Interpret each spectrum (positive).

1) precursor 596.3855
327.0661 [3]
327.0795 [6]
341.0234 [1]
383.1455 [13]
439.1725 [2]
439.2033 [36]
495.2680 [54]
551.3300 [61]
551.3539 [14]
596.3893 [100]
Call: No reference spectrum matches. Formula candidates: C36H55NO4P+, score 0.75. If right, neutral C36H54NO4P, [M+H]+. Assuming C36H55NO4P+: main product ions: 551.3300 C34H48O4P+, 495.2680 C30H40O4P+, 439.2033 C26H32O4P+. Neutral losses: C2H7N to 551.3300. Retention 5.6 min.

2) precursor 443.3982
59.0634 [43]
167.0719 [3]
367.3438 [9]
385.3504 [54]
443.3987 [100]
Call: Tentative composition C29H51N2O+. A better scan would help confirm this. Retention 5.8 min.

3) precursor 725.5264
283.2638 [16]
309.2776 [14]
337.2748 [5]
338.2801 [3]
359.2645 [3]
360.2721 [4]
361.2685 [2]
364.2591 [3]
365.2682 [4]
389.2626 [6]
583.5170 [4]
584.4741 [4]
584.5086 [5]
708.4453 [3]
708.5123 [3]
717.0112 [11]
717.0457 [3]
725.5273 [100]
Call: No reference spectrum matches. No confident formula. Neutral losses: C2H8NO4P to 584.5086. Retention 6.2 min.

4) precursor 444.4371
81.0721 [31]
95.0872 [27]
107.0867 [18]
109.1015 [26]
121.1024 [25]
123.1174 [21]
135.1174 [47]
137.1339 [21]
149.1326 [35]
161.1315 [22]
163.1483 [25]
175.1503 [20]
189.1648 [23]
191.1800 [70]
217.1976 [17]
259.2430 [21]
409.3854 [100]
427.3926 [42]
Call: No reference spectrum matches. No confident formula. Fragments with one fitting formula: 163.1483 C12H19+, 149.1326 C11H17+, 135.1174 C10H15+, 123.1174 C9H15+, 121.1024 C9H13+, 109.1015 C8H13+, 107.0867 C8H11+. Retention 6.6 min.

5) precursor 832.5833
184.0733 [1]
627.5312 [1]
649.5150 [13]
745.5538 [1]
773.5084 [13] <C43H75NaO8P+ (C3H9N lost)>
774.5667 [1]
774.6020 [3]
779.6168 [1]
797.6313 [1]
815.6356 [1]
832.5822 [100] <precursor>
Call: C46H84NNaO8P+; most likely C46H84NO8P as [M+Na]+. No structure assigned. Confidence 0.79. Retention 6.8 min.

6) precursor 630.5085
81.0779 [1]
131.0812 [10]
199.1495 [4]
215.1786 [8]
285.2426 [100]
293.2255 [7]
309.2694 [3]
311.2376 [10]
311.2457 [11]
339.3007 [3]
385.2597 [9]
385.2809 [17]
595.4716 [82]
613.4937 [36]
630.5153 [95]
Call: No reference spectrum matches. No confident formula. Neutral losses: H2O + NH3 to 595.4716. Fragments with one fitting formula: 131.0812 C5H11N2O2+. Retention 6.9 min.

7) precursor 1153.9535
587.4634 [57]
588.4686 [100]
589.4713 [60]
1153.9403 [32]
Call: Tentative composition C72H129O10+. This ion alone may not settle the call. Much of the strong signal is not assigned to this ion. Retention 7.0 min.

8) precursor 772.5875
184.0731 [100] <C5H15NO4P+>
504.3483 [4]
631.5671 [68] <C41H75O4+>
Call: Tentative composition C43H83NO8P+. Confidence 0.82. Retention 7.4 min.

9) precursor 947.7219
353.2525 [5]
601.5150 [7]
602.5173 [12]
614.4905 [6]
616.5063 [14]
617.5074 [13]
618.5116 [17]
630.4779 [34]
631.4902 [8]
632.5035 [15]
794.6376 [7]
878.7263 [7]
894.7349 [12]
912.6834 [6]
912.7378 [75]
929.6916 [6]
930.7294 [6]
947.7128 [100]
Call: Composition C52H100NO13+; not identified further. The selected precursor is its M+1 isotope peak. Retention 7.5 min.

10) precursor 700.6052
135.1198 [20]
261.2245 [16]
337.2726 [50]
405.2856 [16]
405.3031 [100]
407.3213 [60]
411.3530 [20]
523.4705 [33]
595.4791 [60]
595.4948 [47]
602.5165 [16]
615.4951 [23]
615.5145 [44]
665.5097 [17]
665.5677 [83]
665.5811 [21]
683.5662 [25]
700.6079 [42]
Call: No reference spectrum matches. No confident formula. Neutral losses: H2O + NH3 to 665.5677. Retention 7.6 min.

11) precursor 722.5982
59.0639 [8]
379.2782 [2]
405.2987 [2] <C25H41O4+>
407.3088 [3]
407.3215 [5]
423.3053 [5]
425.3313 [9]
449.3282 [14] <C27H45O5+>
451.3448 [6] <C27H47O5+>
495.2922 [4]
573.4914 [11]
575.5047 [43] <C37H67O4+>
581.5461 [4]
601.5218 [40] <C39H69O4+>
603.5352 [4] <C39H71O4+>
607.5582 [7]
663.4614 [15]
722.5889 [100] <precursor>
Call: Tentative composition C43H80NO7+. Confidence 0.81. Retention 7.6 min.

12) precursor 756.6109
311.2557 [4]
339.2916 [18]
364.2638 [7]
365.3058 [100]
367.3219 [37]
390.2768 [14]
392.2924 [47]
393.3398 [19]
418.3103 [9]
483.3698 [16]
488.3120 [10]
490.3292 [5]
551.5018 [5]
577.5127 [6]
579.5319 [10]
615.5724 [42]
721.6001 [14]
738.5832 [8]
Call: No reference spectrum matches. Formula candidates: C47H82NO6+, score 0.40. Retention 7.7 min.

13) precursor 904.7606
521.4341 [1]
573.4843 [3]
574.4894 [1]
575.5040 [3]
587.4713 [2]
589.4803 [6]
590.4781 [2]
591.4864 [1]
595.4730 [13]
612.4803 [1]
613.4801 [6]
615.4987 [2]
769.6353 [2]
817.6489 [2]
851.7146 [100] <C55H95O6+ (2 H2O + NH3 lost)>
869.7178 [23]
886.7305 [1]
887.7391 [2]
Call: Tentative composition C55H102NO8+. Retention 7.7 min.

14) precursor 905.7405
573.4777 [7]
574.4893 [27]
589.4706 [14] <C33H65O8+>
590.4681 [9]
590.4891 [11] <C37H66O5+•>
591.4979 [28] <C37H67O5+>
592.4991 [54]
613.4838 [19]
614.4837 [36]
615.5041 [8]
616.5082 [17] <C39H68O5+•>
618.5173 [8]
631.4952 [27] <C39H67O6+>
632.4971 [35]
852.7338 [17]
870.7311 [100] <C55H98O7+•>
887.7338 [12] <C55H99O8+ (H2O lost)>
888.7384 [99] <C55H100O8+•>
Call: Tentative composition C55H101O9+. This ion alone may not settle the call. Confidence 0.58. Retention 8.2 min.

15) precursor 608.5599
123.1220 [2]
224.2348 [2]
236.2369 [21] <C16H30N+>
243.2139 [1]
245.2359 [2]
250.2527 [5] <C17H32N+>
254.2501 [2]
254.2868 [8]
323.2646 [3]
325.2714 [4]
337.2751 [100] <C21H37O3+>
339.2859 [4]
354.3837 [3]
572.5772 [8]
573.5162 [2]
590.5895 [56]
591.3419 [1]
591.5382 [21] <C38H71O4+ (NH3 lost)>
Call: Tentative composition C38H74NO4+. This ion alone may not settle the call. Confidence 0.66. Retention 8.3 min.

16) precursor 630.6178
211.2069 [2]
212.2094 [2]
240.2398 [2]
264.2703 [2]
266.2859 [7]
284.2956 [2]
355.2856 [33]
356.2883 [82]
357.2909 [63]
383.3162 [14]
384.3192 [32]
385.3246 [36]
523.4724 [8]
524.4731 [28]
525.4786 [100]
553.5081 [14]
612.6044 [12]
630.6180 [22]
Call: Tentative composition C42H80NO2+. Much of the strong signal is not assigned to this ion. Retention 8.3 min.

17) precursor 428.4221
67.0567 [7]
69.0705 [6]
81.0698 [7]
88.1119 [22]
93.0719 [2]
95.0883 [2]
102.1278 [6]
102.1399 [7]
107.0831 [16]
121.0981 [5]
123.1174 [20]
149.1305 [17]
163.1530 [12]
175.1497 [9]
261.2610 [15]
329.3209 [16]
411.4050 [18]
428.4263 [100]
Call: Tentative composition C30H54N+. A better scan would help confirm this. Retention 8.5 min.

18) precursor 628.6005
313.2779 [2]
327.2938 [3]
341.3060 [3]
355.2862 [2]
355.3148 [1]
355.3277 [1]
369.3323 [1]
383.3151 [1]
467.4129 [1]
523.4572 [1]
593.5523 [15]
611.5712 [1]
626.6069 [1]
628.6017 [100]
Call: Composition C40H79NNaO2+; not identified further. This ion alone may not settle the call. Retention 8.5 min.

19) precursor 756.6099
313.2719 [14]
383.3146 [12] <C23H43O4+>
435.3521 [8]
437.3707 [6]
459.3311 [6]
465.3903 [12]
483.3494 [7] <C31H47O4+>
523.4697 [6]
551.5056 [100] <C35H67O4+>
579.5198 [8]
651.5257 [5]
674.5518 [7] <C45H72NO3+ (C2H10O3 lost)>
706.6149 [6]
710.6558 [9]
721.6322 [8]
738.6455 [75]
739.5753 [10]
739.6567 [7]
Call: Tentative composition C47H82NO6+. Retention 8.6 min.

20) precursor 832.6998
519.4417 [10] <C33H59O4+>
521.4565 [6] <C33H61O4+>
533.4197 [16] <C33H57O5+>
535.4356 [17] <C33H59O5+>
537.4523 [3] <C33H61O5+>
545.4572 [4] <C35H61O4+>
547.4719 [10] <C35H63O4+>
549.4913 [3] <C35H65O4+>
559.4351 [8] <C35H59O5+>
561.4514 [12] <C35H61O5+>
573.4897 [6] <C37H65O4+>
575.5065 [8] <C37H67O4+>
587.4659 [9] <C37H63O5+>
589.4836 [8] <C37H65O5+>
615.4984 [20] <C39H67O5+>
797.6649 [9] <C51H89O6+ (H2O + NH3 lost)>
815.6761 [29] <C51H91O7+ (NH3 lost)>
832.7001 [100] <precursor>
Call: Tentative composition C51H94NO7+. This ion alone may not settle the call. Confidence 0.78. Retention 8.6 min.

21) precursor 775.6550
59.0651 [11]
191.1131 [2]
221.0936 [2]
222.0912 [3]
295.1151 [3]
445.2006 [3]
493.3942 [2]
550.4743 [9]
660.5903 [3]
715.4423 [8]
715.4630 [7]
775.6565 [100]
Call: Composition C47H87N2O6+; not identified further. This ion alone may not settle the call. Retention 9.0 min.

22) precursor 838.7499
263.2370 [2]
521.4562 [27] <C33H61O4+>
523.4711 [71] <C33H63O4+>
539.4582 [2]
547.4722 [83]
549.4880 [100] <C35H65O4+>
550.4918 [2]
551.5009 [13]
564.4694 [2]
565.4792 [6]
567.4921 [2]
575.5040 [30]
577.5179 [13] <C37H69O4+>
593.5053 [3]
603.5381 [2]
803.7115 [28] <C51H95O6+ (H2O + NH3 lost)>
821.7198 [20] <C51H97O7+ (NH3 lost)>
838.7463 [55] <precursor>
Call: C51H100NO7+; most likely C51H96O7 as [M+NH4]+. No structure assigned. Class: Glycerolipids. Confidence 0.93. Retention 9.0 min.

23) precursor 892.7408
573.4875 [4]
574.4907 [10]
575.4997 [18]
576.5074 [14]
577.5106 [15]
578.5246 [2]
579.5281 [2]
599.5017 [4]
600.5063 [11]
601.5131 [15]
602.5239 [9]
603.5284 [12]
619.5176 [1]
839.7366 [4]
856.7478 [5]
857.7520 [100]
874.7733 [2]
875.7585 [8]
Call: Tentative composition C57H98NO6+. Retention 9.1 min.

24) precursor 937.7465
335.2202 [1]
606.5534 [1]
618.5153 [1]
625.5219 [1]
637.4764 [1]
655.4943 [1]
684.5307 [2]
767.6109 [3]
768.6278 [3]
797.6222 [3]
819.6372 [1]
848.6531 [1]
849.6603 [14] <C52H90NaO7+ (C5H12O lost)>
866.6725 [1]
902.8051 [1]
919.7319 [15]
920.7412 [5] <C57H101NaO7+•>
937.7476 [100] <precursor>
Call: Composition C57H102NaO8+; not identified further. This ion alone may not settle the call. Confidence 0.97. Retention 9.2 min.

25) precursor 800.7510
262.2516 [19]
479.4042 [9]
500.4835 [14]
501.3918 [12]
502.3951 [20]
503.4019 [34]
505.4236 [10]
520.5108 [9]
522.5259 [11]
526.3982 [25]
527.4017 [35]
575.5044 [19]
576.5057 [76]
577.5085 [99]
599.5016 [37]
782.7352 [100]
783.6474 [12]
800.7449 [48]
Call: Tentative composition C52H98NO4+. A better scan would help confirm this. Retention 9.3 min.

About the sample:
Method: positive ion mode
Run type: pooled QC
Dataset: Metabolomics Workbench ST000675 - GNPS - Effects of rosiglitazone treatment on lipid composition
